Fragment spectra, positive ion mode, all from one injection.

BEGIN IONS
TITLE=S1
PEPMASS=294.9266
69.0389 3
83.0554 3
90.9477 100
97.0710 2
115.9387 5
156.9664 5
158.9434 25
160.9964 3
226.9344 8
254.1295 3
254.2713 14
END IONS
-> Likely inorganic or metal-containing ion. RT = 12.1 min

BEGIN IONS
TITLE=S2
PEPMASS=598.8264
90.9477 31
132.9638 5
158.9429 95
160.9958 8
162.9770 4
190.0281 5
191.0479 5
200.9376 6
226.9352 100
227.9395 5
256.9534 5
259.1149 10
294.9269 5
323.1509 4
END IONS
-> Likely inorganic or metal-containing ion. RT = 10.8 min

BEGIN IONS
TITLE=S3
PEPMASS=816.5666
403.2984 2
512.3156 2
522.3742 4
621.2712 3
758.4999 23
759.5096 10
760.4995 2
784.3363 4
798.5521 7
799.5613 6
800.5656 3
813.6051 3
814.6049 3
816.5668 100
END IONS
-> Mass differences fit H2O to 798.5521, C4H8 to 760.4995. RT = 6.7 min

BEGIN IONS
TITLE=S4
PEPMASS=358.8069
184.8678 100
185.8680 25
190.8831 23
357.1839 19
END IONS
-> Likely inorganic or metal-containing ion. RT = 9.1 min

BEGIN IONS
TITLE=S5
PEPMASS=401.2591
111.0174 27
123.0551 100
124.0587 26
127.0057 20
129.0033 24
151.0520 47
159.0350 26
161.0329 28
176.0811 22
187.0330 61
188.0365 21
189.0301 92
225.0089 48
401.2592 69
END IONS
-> Unknown. RT = 6.2 min

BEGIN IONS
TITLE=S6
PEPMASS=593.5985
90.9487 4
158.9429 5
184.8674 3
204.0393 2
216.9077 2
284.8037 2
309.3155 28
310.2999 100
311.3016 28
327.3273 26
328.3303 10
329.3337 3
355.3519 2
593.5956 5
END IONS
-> Tentative formulas, best first: C38H77N2O2+ 0.18. RT = 9.3 min

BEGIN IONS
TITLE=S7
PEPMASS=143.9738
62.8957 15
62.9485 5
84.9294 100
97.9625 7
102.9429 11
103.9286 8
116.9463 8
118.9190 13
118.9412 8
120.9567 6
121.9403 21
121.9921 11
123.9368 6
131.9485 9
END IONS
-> Likely inorganic or metal-containing ion. RT = 12.4 min

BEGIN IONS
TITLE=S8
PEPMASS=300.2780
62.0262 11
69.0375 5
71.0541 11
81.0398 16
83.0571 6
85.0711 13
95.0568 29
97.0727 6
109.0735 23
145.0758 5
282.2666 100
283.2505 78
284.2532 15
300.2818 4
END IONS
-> Mass differences fit NH3 to 283.2505. RT = 6.1 min

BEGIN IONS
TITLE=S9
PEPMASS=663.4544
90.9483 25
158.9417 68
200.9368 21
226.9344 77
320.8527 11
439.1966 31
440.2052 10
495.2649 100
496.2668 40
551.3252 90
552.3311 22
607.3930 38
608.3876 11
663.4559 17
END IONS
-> Ion formula probably C42H64O4P+. A better scan would help confirm this. Much of the strong signal is not assigned to this ion. RT = 10.2 min

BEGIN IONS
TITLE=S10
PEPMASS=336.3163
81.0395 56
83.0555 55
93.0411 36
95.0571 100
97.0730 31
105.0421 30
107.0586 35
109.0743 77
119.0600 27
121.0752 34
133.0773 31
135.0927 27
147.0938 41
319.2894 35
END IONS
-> Unknown. RT = 6.1 min

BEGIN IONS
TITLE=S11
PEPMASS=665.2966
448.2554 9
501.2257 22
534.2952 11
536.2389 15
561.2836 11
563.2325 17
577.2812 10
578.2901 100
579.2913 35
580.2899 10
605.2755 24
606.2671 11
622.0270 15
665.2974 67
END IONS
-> Tentative formulas, best first: C30H50O14P+ 0.64. Top candidate: [M+H]+ of C30H49O14P. Under C30H50O14P+: peaks explained: 561.2836 C27H46O10P+, 501.2257 C24H38O9P+. RT = 7.7 min

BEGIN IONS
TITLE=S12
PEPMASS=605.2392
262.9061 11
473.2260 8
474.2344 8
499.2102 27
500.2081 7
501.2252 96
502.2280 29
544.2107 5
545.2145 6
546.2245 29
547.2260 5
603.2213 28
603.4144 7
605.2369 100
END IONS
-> Ion formula probably C35H33N4O6+. RT = 7.2 min

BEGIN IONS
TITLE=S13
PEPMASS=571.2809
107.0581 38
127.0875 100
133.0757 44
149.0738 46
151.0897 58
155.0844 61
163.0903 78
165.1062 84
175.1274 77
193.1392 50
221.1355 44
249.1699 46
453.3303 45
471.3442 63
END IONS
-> Unknown. RT = 6.2 min

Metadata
Species named by the depositors: Rivulariaceae
Mass spectrometer: maXis
Preparation in this study: Cyanobacteria extracts and SPE fractions; UltiMate 3000 UPLC, Kinetex 1.7 um C18 column (50x2.1 mm), maXis Impact HD Q-TOF, ESI.
This injection: method: C18 reversed phase LC-MS/MS, maXis Q-TOF, ESI
Study: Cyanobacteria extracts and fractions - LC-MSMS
Tags: Rivulariaceae, Cyanobacteria
Repository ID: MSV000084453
